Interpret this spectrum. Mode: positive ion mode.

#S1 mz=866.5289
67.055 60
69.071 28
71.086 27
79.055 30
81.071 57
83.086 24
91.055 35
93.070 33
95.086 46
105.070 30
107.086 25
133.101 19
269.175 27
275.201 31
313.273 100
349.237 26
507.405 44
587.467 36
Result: Fragments with one fitting formula: 133.101 C10H13+, 107.086 C8H11+, 105.070 C8H9+, 95.086 C7H11+, 93.070 C7H9+, 91.055 C7H7+, 83.086 C6H11+, 81.071 C6H9+, 79.055 C6H7+. Commonly read as 91.055 (benzyl or tropylium), though other structures fit. No confident formula. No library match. Energy setting: 27.5.

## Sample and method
Source given for the study: Lygodium japonicum
Acquired on: Q Exactive
Data set: Reference metabolome of Lygodium japonicum, several tissues, redundant spectra removed
